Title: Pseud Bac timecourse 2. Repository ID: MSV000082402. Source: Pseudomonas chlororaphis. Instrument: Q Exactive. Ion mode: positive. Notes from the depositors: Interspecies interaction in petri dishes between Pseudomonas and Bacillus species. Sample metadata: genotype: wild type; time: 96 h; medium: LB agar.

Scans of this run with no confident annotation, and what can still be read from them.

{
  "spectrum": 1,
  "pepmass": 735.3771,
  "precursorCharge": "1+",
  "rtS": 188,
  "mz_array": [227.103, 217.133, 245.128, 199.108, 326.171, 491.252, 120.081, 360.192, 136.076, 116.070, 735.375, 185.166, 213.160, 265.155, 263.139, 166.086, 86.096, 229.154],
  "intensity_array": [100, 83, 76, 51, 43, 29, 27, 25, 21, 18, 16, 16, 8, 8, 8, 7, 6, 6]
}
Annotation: Fragments with one fitting formula: 136.076 C8H10NO+, 120.081 C8H10N+, 116.070 C5H10NO2+, 86.096 C5H12N+.

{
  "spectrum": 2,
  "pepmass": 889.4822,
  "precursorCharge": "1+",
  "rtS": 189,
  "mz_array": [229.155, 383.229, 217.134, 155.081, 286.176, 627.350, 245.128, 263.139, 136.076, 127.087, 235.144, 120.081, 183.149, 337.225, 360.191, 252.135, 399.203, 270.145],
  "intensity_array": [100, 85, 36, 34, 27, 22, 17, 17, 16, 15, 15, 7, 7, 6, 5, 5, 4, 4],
  "label": ["C11H21N2O3+", "", "C13H17N2O+", "C7H11N2O2+", "C13H24N3O4+", "", "C14H17N2O2+", "C14H19N2O3+", "C8H10NO+", "C6H11N2O+", "C13H19N2O2+", "C8H10N+", "C10H19N2O+", "", "C19H26N3O4+", "C12H18N3O3+", "", ""]
}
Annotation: Tentatively CCC(C)C(NC(=O)C1CCCN1C(=O)CNC(=O)C1CCCN1C(=O)C(Cc1ccccc1)NC(=O)C1CCCN1C(=O)C(Cc1ccc(O)cc1)NC(=O)C(N)C(C)C)C(=O)O or a related isomer (C46H64N8O10, [M+H]+).
Possible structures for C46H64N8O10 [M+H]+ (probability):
  37% CCC(C)C(NC(=O)C1CCCN1C(=O)CNC(=O)C1CCCN1C(=O)C(Cc1ccccc1)NC(=O)C1CCCN1C(=O)C(Cc1ccc(O)cc1)NC(=O)C(N)C(C)C)C(=O)O
  3% CCC(C)C(NC(=O)C1CCCN1C(=O)CNC(=O)C1CCCN1C(=O)C(Cc1ccccc1)NC(=O)C1CCCN1C(=O)C(NC(=O)C(N)Cc1ccc(O)cc1)C(C)C)C(=O)O (in silico)
  60% not listed

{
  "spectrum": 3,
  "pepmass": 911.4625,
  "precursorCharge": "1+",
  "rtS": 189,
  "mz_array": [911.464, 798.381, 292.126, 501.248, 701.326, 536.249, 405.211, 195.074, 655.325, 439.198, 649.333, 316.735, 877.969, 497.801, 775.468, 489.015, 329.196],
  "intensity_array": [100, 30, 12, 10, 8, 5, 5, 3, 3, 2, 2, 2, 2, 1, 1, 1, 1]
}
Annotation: Tentatively CCC(C)C(NC(=O)C1CCCN1C(=O)CNC(=O)C1CCCN1C(=O)C(Cc1ccccc1)NC(=O)C1CCCN1C(=O)C(Cc1ccc(O)cc1)NC(=O)C(N)C(C)C)C(=O)O or a related isomer (C46H64N8O10, [M+Na]+). Class: Carboxylic acids and derivatives.
Possible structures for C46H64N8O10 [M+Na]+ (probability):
  57% CCC(C)C(NC(=O)C1CCCN1C(=O)CNC(=O)C1CCCN1C(=O)C(Cc1ccccc1)NC(=O)C1CCCN1C(=O)C(Cc1ccc(O)cc1)NC(=O)C(N)C(C)C)C(=O)O
  43% not listed

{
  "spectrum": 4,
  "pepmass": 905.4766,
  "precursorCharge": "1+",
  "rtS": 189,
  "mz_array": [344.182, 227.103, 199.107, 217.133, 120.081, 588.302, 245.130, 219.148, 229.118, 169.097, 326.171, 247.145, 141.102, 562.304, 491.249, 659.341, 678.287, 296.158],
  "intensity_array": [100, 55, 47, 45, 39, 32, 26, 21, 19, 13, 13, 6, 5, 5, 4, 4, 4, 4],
  "label": ["", "C10H15N2O4+", "C9H15N2O3+", "C13H17N2O+", "C8H10N+", "", "", "C13H19N2O+", "C10H17N2O4+", "C8H13N2O2+", "", "C14H19N2O2+", "C7H13N2O+", "", "", "", "C33H40N7O9+", ""]
}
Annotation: Tentatively CC(NC(=O)C(NC(=O)C(N)Cc1ccccc1)C(C)C)C(=O)N1CCCC1C(=O)NC(Cc1ccccc1)C(=O)N1CCCC1C(=O)NC(CCC(=O)O)C(=O)NC(C(=O)O)C(C)C or a related isomer (C46H64N8O11, [M+H]+). Class: Carboxylic acids and derivatives.
Possible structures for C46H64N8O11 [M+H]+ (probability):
  69% CC(NC(=O)C(NC(=O)C(N)Cc1ccccc1)C(C)C)C(=O)N1CCCC1C(=O)NC(Cc1ccccc1)C(=O)N1CCCC1C(=O)NC(CCC(=O)O)C(=O)NC(C(=O)O)C(C)C
  31% not listed

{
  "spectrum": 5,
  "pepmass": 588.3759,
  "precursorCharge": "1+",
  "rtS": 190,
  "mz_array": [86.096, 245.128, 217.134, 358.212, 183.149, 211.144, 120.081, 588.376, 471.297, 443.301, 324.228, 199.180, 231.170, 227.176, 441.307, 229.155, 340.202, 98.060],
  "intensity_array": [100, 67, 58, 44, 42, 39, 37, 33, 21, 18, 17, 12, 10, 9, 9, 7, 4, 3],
  "label": ["C5H12N+", "C14H17N2O2+", "C13H17N2O+", "C20H28N3O3+", "C10H19N2O+", "C11H19N2O2+", "C8H10N+", "C31H50N5O6+ (precursor)", "C26H39N4O4+", "C25H39N4O3+", "C17H30N3O3+", "C11H23N2O+", "C11H23N2O3+", "C12H23N2O2+", "C22H41N4O5+", "C11H21N2O3+", "C20H26N3O2+", ""]
}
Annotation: Tentatively CCC(C)C(NC(=O)C1CCCN1C(=O)C(N)Cc1ccccc1)C(=O)NC(CC(C)C)C(=O)NC(C(=O)O)C(C)C or a related isomer (C31H49N5O6, [M+H]+).
Possible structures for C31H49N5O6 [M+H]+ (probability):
  30% CCC(C)C(NC(=O)C(NC(=O)C1CCCN1C(=O)C(N)Cc1ccccc1)C(C)CC)C(=O)NC(C(=O)O)C(C)C
  8% CCC(C)C(NC(=O)C1CCCN1C(=O)C(N)Cc1ccccc1)C(=O)NC(CC(C)C)C(=O)NC(C(=O)O)C(C)C
  62% not listed

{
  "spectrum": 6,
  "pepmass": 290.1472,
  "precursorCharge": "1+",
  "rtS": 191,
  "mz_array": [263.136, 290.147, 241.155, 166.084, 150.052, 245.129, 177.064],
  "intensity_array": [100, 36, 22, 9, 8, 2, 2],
  "label": ["C12H20N2NaO3+", "C13H21N3NaO3+ (precursor)", "C12H21N2O3+", "C7H13NNaO2+", "C6H9NNaO2+", "", ""]
}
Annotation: Likely formula C13H21N3O3 ([M+Na]+, ion C13H21N3NaO3+). Class: Carboxylic acids and derivatives.

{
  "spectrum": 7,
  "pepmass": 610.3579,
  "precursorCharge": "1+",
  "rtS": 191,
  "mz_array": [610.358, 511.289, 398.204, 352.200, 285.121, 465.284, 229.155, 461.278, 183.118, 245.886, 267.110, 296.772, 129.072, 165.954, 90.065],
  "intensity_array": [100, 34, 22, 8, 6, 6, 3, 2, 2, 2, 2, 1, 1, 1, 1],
  "label": ["C31H49N5NaO6+ (precursor)", "C26H40N4NaO5+", "", "C19H27N3NaO2+", "", "C25H38N4NaO3+", "C11H21N2O3+", "", "", "", "", "", "", "", ""]
}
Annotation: Tentatively CCC(C)C(NC(=O)C(NC(=O)C1CCCN1C(=O)C(N)Cc1ccccc1)C(C)CC)C(=O)NC(C(=O)O)C(C)C or a related isomer (C31H49N5O6, [M+Na]+).

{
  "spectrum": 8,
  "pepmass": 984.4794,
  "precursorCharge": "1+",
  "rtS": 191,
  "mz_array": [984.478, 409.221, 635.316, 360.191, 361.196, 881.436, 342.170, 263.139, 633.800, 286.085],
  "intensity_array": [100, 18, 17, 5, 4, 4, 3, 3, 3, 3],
  "label": ["C48H67N9NaO12+ (precursor)", "", "", "", "", "C41H62N8NaO12+", "", "C14H19N2O3+", "", ""]
}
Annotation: Ion formula probably C48H67N9NaO12+. This scan alone may not settle the call.

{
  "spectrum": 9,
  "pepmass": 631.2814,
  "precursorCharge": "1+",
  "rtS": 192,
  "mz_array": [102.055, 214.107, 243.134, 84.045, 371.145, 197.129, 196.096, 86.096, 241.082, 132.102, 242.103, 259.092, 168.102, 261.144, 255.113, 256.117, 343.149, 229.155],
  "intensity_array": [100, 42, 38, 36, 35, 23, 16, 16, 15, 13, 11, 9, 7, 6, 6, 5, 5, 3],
  "label": ["C4H8NO2+", "C10H16NO4+", "C11H19N2O4+", "C4H6NO+", "C16H23N2O8+", "C10H17N2O2+", "C10H14NO3+", "C5H12N+", "C10H13N2O5+", "C6H14NO2+", "C11H16NO5+", "C10H15N2O6+", "C9H14NO2+", "C11H21N2O5+", "C15H15N2O2+", "", "", ""]
}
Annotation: Likely formula C27H42N4O13 ([M+H]+, ion C27H43N4O13+).
Possible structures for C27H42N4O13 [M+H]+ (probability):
  10% CC(C)CC(NC(=O)C(CCC(=O)O)NC(=O)C(CCC(=O)O)NC(=O)C(CC(C)C)NC(=O)C(=O)CCC(=O)O)C(=O)O (in silico)
  3% CCC(C)C(NC(=O)C(CCC(=O)O)NC(=O)C(CCC(=O)O)NC(=O)C(CC(C)C)NC(=O)C(=O)CCC(=O)O)C(=O)O (in silico)
  87% not listed

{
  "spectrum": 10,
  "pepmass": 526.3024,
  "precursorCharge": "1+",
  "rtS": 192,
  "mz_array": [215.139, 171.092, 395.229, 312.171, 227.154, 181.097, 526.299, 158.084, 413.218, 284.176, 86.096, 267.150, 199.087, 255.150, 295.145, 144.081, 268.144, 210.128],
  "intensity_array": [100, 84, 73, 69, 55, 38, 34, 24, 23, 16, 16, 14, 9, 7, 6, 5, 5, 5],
  "label": ["C10H19N2O3+", "C11H11N2+", "C19H31N4O5+", "C18H22N3O2+", "C15H19N2+", "C9H13N2O2+", "C28H40N5O5+ (precursor)", "C10H10N2+•", "C22H29N4O4+", "C17H22N3O+", "C5H12N+", "C17H19N2O+", "C12H11N2O+", "C16H19N2O+", "C18H19N2O2+", "C10H10N+", "C16H18N3O+", "C15H16N+"]
}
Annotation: Ion formula probably C28H40N5O5+.

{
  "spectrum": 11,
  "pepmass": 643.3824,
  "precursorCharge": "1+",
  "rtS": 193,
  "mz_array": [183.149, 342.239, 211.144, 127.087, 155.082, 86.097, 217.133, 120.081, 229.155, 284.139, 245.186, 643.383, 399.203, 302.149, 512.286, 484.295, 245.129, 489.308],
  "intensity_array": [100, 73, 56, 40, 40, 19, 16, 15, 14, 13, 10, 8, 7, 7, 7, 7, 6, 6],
  "label": ["C10H19N2O+", "C17H32N3O4+", "C11H19N2O2+", "C6H11N2O+", "C7H11N2O2+", "C5H12N+", "C13H17N2O+", "C8H10N+", "C11H21N2O3+", "C16H18N3O2+", "C12H25N2O3+", "C33H51N6O7+ (precursor)", "C21H27N4O4+", "C16H20N3O3+", "C27H38N5O5+", "C31H38N3O2+", "C14H17N2O2+", "C26H41N4O5+"]
}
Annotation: Tentatively CCC(C)C(NC(=O)C1CCCN1C(=O)C(Cc1ccccc1)NC(=O)C1CCCN1C(=O)CN)C(=O)NC(CC(C)C)C(=O)O or a related isomer (C33H50N6O7, [M+H]+). Class: Polypeptides.
Possible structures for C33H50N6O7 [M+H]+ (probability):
  20% CCC(C)C(NC(=O)C(NC(=O)C1CCCN1C(=O)C(Cc1ccccc1)NC(=O)C1CCCN1C(=O)CN)C(C)CC)C(=O)O
  8% CCC(C)C(NC(=O)C1CCCN1C(=O)C(Cc1ccccc1)NC(=O)C1CCCN1C(=O)CN)C(=O)NC(CC(C)C)C(=O)O
  72% not listed

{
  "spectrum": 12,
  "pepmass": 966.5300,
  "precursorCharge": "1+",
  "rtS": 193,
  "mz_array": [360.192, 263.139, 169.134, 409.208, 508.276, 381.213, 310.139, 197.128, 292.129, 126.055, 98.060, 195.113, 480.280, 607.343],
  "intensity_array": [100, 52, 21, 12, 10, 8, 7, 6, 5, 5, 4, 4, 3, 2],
  "label": ["", "C14H19N2O3+", "C9H17N2O+", "", "", "", "C14H20N3O5+", "C10H17N2O2+", "C14H18N3O4+", "C6H8NO2+", "", "", "", ""]
}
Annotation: Likely formula C48H71N9O12 ([M+H]+, ion C48H72N9O12+).

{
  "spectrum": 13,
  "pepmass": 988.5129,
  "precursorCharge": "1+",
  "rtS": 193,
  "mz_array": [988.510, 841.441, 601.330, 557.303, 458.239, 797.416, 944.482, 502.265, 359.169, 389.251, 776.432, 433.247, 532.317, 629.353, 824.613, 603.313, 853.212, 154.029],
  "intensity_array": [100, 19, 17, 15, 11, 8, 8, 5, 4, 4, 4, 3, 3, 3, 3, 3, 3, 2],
  "label": ["C48H71N9NaO12+ (precursor)", "", "", "", "", "", "C46H67N9NaO11+", "", "", "", "", "", "", "", "", "", "", ""]
}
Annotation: Ion formula probably C48H71N9NaO12+.

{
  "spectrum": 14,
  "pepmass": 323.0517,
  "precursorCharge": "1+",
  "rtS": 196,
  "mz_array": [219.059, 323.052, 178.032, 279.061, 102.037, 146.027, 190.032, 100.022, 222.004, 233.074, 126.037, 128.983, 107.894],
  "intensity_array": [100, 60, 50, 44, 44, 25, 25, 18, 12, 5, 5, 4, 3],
  "label": ["C11H11N2OS+", "C14H15N2O3S2+ (precursor)", "C9H8NOS+ from *c1csc(-c2ccccc2O)n1", "C13H15N2OS2+", "C4H8NS+", "C5H8NO2S+ from *C1SCC(C(=O)O)N1C", "C10H8NOS+", "C4H6NS+", "C10H8NOS2+", "C12H13N2OS+", "C6H8NS+", "", ""]
}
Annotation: [M+H]+ of C14H14N2O3S2, probably CN1C(C(=O)O)CSC1c1csc(-c2ccccc2O)n1.
Possible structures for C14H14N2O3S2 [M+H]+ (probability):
  72% CN1C(C(=O)O)CSC1c1csc(-c2ccccc2O)n1
  28% not listed

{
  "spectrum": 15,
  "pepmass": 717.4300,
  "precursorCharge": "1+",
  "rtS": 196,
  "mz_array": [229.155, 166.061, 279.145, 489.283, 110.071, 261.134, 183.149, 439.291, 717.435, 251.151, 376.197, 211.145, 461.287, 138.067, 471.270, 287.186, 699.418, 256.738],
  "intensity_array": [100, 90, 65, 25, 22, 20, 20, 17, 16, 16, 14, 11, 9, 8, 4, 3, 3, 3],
  "label": ["C11H21N2O3+", "C7H8N3O2+", "", "", "C5H8N3+", "", "C10H19N2O+", "C22H39N4O5+", "C35H57N8O8+ (precursor)", "", "", "C11H19N2O2+", "", "C6H8N3O+", "", "", "", ""]
}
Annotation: Likely formula C35H56N8O8 ([M+H]+, ion C35H57N8O8+).
